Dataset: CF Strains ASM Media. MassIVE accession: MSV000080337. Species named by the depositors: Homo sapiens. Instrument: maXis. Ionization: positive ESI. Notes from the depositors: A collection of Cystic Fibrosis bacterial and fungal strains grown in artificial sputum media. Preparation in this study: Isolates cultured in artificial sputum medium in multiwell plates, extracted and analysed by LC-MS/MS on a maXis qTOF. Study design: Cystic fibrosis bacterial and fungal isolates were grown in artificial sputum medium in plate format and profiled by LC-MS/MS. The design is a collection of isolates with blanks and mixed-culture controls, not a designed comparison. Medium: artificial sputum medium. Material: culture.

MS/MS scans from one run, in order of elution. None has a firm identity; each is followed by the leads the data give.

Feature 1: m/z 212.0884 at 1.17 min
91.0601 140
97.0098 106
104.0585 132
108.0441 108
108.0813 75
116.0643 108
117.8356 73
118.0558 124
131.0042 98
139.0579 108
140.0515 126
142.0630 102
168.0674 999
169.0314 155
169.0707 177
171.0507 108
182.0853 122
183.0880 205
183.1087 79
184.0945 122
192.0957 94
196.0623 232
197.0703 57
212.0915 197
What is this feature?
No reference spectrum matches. No confident formula. Losses from the precursor: CO to 184.0945.

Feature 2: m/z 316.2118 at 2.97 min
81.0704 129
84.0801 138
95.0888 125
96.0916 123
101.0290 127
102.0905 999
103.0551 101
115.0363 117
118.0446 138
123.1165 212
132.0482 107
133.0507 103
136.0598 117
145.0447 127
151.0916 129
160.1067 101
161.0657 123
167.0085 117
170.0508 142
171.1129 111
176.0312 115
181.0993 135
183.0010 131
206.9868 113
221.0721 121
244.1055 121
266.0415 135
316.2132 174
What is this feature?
Ion formula probably C16H30NO5+. This spectrum alone may not be enough to confirm it. Much of the strong signal is not assigned to this ion.

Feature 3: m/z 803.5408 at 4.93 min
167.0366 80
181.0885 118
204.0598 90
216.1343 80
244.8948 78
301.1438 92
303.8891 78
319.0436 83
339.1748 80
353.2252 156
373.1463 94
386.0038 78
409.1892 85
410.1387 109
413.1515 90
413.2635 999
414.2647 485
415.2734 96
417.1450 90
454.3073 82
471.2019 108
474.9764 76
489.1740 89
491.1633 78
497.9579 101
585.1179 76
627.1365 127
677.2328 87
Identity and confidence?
Ion formula probably C48H76NaO8+. (p = 0.60).
Assigned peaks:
301.1438 = C18H21O4+
373.1463 = C24H21O4+
409.1892 = C21H29O8+
413.2635 = C24H38NaO4+

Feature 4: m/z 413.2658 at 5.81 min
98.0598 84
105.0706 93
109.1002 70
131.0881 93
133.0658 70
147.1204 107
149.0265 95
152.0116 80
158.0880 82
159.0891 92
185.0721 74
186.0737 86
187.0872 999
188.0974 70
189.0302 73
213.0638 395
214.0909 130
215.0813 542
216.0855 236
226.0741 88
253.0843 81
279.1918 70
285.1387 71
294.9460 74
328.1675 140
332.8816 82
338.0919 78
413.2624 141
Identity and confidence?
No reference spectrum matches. No confident formula. Low-mass fragments fit 105.0706 C8H9+.

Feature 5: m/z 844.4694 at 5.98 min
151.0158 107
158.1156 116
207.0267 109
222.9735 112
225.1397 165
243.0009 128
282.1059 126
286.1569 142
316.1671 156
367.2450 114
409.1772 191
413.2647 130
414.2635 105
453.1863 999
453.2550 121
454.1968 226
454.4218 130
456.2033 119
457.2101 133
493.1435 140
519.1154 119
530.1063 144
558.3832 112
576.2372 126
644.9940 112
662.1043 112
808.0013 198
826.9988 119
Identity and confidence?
Ion formula probably C42H70NO16+. (p = 0.58).
Assigned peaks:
222.9735 = C5H3O10+
409.1772 = C28H25O3+
414.2635 = C25H36NO4+
453.1863 = C33H25O2+
453.2550 = C35H33+
454.4218 = C28H56NO3+
456.2033 = C25H30NO7+

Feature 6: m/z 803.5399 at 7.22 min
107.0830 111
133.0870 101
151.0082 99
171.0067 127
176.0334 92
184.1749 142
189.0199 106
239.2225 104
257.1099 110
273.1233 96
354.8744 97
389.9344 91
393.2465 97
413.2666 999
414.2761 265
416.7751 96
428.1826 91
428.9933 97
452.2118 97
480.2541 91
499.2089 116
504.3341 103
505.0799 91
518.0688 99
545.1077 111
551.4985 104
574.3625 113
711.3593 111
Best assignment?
Ion formula probably C48H76NaO8+. This scan alone may not settle the call. (p = 0.83).
Assigned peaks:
273.1233 = C18H18NaO+
393.2465 = C19H37O8+
551.4985 = C33H68NaO4+

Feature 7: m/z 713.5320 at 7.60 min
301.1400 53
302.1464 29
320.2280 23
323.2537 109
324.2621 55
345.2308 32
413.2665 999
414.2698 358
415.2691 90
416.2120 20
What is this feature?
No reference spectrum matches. Formula candidates: C39H73N2O9+ 0.09.

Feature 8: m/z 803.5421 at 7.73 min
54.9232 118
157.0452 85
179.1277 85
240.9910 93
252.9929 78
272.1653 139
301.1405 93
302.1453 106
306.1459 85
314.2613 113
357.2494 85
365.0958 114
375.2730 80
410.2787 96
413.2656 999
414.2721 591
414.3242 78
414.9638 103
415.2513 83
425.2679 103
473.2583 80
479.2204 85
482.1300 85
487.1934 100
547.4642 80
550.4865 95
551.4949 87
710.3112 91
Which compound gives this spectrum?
Ion formula probably C48H76NaO8+. (p = 0.60).
Assigned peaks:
179.1277 = C8H19O4+
301.1405 = C16H22NaO4+
375.2730 = C20H39O6+
415.2513 = C25H35O5+

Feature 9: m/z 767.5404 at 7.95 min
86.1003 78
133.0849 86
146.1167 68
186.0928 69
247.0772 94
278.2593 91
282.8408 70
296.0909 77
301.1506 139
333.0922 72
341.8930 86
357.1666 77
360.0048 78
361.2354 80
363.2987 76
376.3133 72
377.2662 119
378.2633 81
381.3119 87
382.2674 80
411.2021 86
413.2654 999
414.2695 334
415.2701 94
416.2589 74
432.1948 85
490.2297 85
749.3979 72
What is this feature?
Ion formula probably C45H76NaO8+. Another ion of the same compound would help confirm this. (p = 0.57).
Assigned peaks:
381.3119 = C25H42NaO+

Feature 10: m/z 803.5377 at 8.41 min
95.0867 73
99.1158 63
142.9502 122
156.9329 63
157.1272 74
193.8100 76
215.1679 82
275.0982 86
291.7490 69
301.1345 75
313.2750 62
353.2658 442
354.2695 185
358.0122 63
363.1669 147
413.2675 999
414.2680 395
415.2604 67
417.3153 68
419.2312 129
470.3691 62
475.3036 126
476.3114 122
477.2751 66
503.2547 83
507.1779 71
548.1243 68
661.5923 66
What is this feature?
Ion formula probably C48H76NaO8+. This scan alone may not settle the call. (p = 0.73).
Assigned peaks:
95.0867 = C7H11+
99.1158 = C7H15+
313.2750 = C19H37O3+

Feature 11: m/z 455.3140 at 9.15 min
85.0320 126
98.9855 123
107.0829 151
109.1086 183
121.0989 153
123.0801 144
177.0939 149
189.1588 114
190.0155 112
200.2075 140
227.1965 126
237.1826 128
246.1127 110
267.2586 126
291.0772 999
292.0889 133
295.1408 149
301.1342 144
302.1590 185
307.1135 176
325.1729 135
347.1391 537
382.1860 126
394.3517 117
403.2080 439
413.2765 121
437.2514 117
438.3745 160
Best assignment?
Ion formula probably C27H44NaO4+. This spectrum alone may not be enough to confirm it. Much of the strong signal is not assigned to this ion.

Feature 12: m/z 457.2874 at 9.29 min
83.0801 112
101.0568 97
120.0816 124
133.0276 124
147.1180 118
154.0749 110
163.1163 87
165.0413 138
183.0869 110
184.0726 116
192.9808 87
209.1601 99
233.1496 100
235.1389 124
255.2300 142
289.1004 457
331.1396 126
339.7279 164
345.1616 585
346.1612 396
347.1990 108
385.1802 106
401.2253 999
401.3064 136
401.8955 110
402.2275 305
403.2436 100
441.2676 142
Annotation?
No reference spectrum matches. No confident formula. Losses from the precursor: C4H8 to 401.2253. Low-mass fragments fit 147.1180 C11H15+, 120.0816 C8H10N+.

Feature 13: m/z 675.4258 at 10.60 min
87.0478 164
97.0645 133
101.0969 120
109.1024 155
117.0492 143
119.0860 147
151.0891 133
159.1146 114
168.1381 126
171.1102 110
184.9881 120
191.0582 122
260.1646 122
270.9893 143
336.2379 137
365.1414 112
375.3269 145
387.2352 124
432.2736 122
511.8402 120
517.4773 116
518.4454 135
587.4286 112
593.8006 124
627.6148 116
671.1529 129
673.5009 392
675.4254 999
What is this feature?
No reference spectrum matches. No confident formula. Low-mass fragments fit 119.0860 C9H11+, 109.1024 C8H13+.

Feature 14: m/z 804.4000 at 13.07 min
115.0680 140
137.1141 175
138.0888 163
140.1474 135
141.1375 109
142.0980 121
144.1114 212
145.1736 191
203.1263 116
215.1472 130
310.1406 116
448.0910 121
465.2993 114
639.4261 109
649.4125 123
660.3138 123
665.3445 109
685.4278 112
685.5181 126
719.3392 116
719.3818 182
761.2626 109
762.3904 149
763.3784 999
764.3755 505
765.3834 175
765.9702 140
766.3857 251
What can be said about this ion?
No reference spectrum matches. No confident formula. Losses from the precursor: C2H2O to 762.3904. Low-mass fragments fit 141.1375 C8H17N2+.
